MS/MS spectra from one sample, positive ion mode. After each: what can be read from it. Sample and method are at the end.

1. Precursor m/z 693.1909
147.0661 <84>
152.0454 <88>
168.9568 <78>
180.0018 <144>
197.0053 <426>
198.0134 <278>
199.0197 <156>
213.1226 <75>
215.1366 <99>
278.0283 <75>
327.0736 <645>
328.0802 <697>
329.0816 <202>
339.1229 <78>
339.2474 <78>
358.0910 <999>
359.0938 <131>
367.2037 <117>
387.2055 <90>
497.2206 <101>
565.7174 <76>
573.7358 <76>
Low-mass fragments fit 152.0454 C6H6N3O2+. RT = 4.2 min

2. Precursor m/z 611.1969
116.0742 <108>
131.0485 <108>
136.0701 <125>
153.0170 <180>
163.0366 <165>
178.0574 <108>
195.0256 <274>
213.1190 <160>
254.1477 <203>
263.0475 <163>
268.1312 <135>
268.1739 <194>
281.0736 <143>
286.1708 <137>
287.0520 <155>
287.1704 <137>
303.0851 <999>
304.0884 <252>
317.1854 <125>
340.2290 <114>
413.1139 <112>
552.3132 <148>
Best ion formula, uncertain: C28H35O15+. This scan alone may not settle the call. RT = 3.8 min

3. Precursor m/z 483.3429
123.0822 <77>
135.1143 <102>
158.0779 <83>
209.1308 <149>
211.1485 <137> C16H19+
213.1625 <215>
215.1734 <94>
225.1608 <93> C12H21N2O2+
227.1410 <147>
228.1464 <93>
235.1409 <94>
236.9336 <78>
239.1018 <77>
241.1935 <100>
289.1244 <104>
319.2439 <243> C24H31+
320.2471 <112>
337.2513 <462>
338.2570 <121>
412.2843 <999> C26H38NO3+
413.2914 <212> C23H41O6+
430.2995 <126>
[M+NH4]+ of C26H43NO6; probably glycocholic acid, CC(CCC(=O)NCC(=O)O)C1CCC2C3C(O)CC4CC(O)CCC4(C)C3CC(O)C12C or a near isomer. Likely class: Steroids and steroid derivatives. (p = 0.90). RT = 4.9 min.
Ranked candidates for C26H43NO6 [M+NH4]+: 0.24 glycocholic acid, CC(CCC(=O)NCC(=O)O)C1CCC2C3C(O)CC4CC(O)CCC4(C)C3CC(O)C12C; 0.12 CC(CCC(=O)NCC(=O)O)C1CCC2C3CC(O)C4C(O)CCCC4(C)C3CC(O)C12C; 0.12 CC(CCC(=O)NCC(=O)O)C1CCC2C3CC(O)C4CC(O)CCC4(C)C3CC(O)C12C; 0.06 CC(CCC(=O)NCOC=O)C1CCC2C3C(O)CC4CC(O)CCC4(C)C3CC(O)C12C; 0.06 CC(CCC(=O)O)C1CCC2C3C(O)CC4CC(OC(=O)CN)CCC4(C)C3CC(O)C12C; 0.40 other

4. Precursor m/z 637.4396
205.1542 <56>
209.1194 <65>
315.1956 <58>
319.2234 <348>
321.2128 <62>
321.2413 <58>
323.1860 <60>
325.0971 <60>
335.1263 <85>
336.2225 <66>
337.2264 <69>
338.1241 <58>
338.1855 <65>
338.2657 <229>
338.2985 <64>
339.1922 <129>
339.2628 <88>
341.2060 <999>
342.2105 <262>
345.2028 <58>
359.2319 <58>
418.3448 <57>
Tentative formulas, best first: C33H62N2NaO8+ 0.14. RT = 6.9 min

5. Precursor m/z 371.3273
81.0704 <78> C6H9+
105.0709 <86> C8H9+
108.0766 <108>
109.0667 <80>
109.0999 <122>
118.0529 <92>
134.0972 <67> C9H12N+
136.9225 <74>
138.0950 <72>
164.1035 <73>
182.0638 <86>
207.1006 <69>
224.1318 <72>
225.1299 <90>
247.7417 <89>
263.2001 <75>
268.2633 <999> C17H34NO+
269.2664 <188>
284.1234 <69>
287.0662 <67>
308.1351 <78>
315.0439 <75>
Best ion formula, uncertain: C21H43N2O3+. (p = 0.88). RT = 6.1 min

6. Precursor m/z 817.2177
127.0378 <31>
207.0653 <999> C11H11O4+
208.0686 <123>
225.0759 <35>
287.0556 <291> C15H11O6+
288.0607 <46>
291.0850 <36>
351.1065 <169> C17H19O8+
352.1122 <40>
369.1179 <572> C17H21O9+
370.1198 <80>
Tentatively COc1cc(C=CC(=O)OC2C(OC3C(CO)OC(Oc4c(-c5ccc(O)cc5)oc5cc(O)cc(O)c5c4=O)C(O)C3O)OC(CO)C(O)C2O)cc(OC)c1O or a related isomer (C38H40O20, [M+H]+). (p = 0.53). RT = 3.7 min.
Ranked candidates for C38H40O20 [M+H]+: 0.24 COc1cc(C=CC(=O)OC2C(OC3C(Oc4c(-c5ccc(O)cc5)oc5cc(O)cc(O)c5c4=O)OC(CO)C(O)C3O)OC(CO)C(O)C2O)cc(OC)c1O; 0.11 COc1cc(C=CC(=O)OCC2OC(Oc3c(-c4ccc(O)cc4)oc4cc(OC5OC(CO)C(O)C(O)C5O)cc(O)c4c3=O)C(O)C(O)C2O)cc(OC)c1O; 0.06 COc1cc(C=CC(=O)OC2C(Oc3c(-c4ccc(OC5OC(CO)C(O)C(O)C5O)cc4)oc4cc(O)cc(O)c4c3=O)OC(CO)C(O)C2O)cc(OC)c1O; 0.05 COc1cc(C=CC(=O)OC2C(OC3C(CO)OC(Oc4c(-c5ccc(O)cc5)oc5cc(O)cc(O)c5c4=O)C(O)C3O)OC(CO)C(O)C2O)cc(OC)c1O; 0.54 other

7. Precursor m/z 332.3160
88.0748 <416>
102.0543 <86> C4H8NO2+
105.0358 <74>
118.0870 <219> C5H12NO2+
121.0633 <71>
122.0812 <136> C4H12NO3+
124.0893 <80>
137.0599 <95>
144.0802 <71>
146.0987 <79>
160.1276 <72>
172.0143 <89>
193.1080 <92>
199.0590 <74>
203.0970 <90>
220.1944 <69>
237.0163 <82>
239.1326 <84>
256.2584 <79>
284.2945 <999> C18H38NO+
314.3078 <69>
332.3136 <330> precursor
Best ion formula, uncertain: C19H42NO3+. (p = 0.81). RT = 6.7 min

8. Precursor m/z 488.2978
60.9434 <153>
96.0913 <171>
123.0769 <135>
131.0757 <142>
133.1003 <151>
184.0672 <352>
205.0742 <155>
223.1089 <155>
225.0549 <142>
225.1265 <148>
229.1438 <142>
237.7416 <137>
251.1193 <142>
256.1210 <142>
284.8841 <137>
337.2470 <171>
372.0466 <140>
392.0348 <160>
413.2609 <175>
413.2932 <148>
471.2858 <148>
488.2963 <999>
Best ion formula, uncertain: C26H43NNaO6+. RT = 4.7 min

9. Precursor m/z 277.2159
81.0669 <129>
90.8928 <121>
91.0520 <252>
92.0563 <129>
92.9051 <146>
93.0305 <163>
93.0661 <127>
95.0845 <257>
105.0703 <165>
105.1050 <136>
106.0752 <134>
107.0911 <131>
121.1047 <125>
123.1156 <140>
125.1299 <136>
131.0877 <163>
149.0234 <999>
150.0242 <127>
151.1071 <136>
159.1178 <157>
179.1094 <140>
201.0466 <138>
Best ion formula, uncertain: C18H29O2+. Much of the strong signal is not assigned to this ion. RT = 7.2 min

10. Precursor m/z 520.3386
86.0949 <110>
87.1012 <118>
117.0529 <86>
124.9998 <118> C2H6O4P+
136.0030 <87>
139.0357 <87>
145.9545 <92>
151.1487 <108> C11H19+
164.9245 <86>
184.0725 <999> C9H12O4+•
195.0742 <84>
198.9720 <139>
211.0787 <87>
249.0137 <84>
249.0607 <81>
269.9278 <100>
280.2265 <119> C17H30NO2+
308.2224 <84> C18H30NO3+
337.2674 <134>
344.1306 <89>
355.2145 <100>
461.2780 <102>
Ion C26H51NO7P+, likely [M+H]+ of C26H50NO7P; structure open. Likely class: Glycerophospholipids. (p = 0.75). RT = 6.4 min

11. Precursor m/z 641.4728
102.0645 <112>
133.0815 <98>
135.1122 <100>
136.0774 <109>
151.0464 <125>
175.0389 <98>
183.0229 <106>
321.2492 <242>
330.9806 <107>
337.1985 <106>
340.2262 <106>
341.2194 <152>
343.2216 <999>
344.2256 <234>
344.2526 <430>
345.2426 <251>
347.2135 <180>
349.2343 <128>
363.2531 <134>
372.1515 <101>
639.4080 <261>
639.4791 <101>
Low-mass fragments fit 135.1122 C5H15N2O2+. RT = 7.2 min

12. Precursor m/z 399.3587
45.0151 <128>
93.0757 <142>
98.0342 <119>
106.0527 <102> C6H6N2+•
133.1001 <95>
149.1029 <99>
153.0954 <100>
159.1204 <92>
161.0772 <102>
173.1345 <99>
179.1730 <95>
184.0972 <118> C9H14NO3+
197.0727 <107>
239.9724 <119>
258.2190 <95>
270.2809 <92> C17H36NO+
288.2895 <95> C17H38NO2+
295.1584 <100>
296.2961 <999> C19H38NO+
296.3326 <130> C20H42N+
297.2983 <280>
339.0497 <93>
Ion C23H47N2O3+, likely [M+H]+ of C23H46N2O3; structure open. Likely class: Carboxylic acids and derivatives. (p = 0.74). RT = 6.7 min.
Ranked candidates for C23H46N2O3 [M+H]+: 0.50 pendecamaine, CCCCCCCCCCCCCCCC(=O)NCCC[N+](C)(C)CC(=O)[O-]; 0.50 other

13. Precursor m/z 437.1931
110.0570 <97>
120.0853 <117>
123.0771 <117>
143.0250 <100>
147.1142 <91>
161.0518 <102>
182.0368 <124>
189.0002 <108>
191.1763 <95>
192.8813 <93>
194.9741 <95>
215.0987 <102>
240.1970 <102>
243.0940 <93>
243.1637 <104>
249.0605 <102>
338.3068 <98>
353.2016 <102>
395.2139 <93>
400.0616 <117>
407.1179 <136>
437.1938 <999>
Best ion formula, uncertain: C24H30NaO6+. This scan alone may not settle the call. RT = 6.0 min

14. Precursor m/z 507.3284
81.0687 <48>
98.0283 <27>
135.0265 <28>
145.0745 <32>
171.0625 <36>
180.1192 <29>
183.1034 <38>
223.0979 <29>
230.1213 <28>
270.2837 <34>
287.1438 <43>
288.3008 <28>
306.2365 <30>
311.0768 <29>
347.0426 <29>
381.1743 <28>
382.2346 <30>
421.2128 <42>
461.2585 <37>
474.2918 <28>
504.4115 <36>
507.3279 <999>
Best ion formula, uncertain: C27H48NaO7+. Another ion of the same compound would help confirm this. RT = 7.4 min

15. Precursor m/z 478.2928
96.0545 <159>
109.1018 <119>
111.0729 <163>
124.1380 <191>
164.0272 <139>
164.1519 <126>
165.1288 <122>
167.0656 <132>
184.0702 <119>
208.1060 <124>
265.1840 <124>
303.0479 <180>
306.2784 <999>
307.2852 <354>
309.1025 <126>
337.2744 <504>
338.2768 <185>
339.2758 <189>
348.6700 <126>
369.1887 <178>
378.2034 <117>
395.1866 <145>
Composition C23H45NO7P+; not identified further. RT = 6.4 min

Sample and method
Species named by the depositors: Homo sapiens
MS platform: maXis
Material: fermented food
Food sample: FF5
Dataset: CF Sputum vs. Food
Keywords: sputum
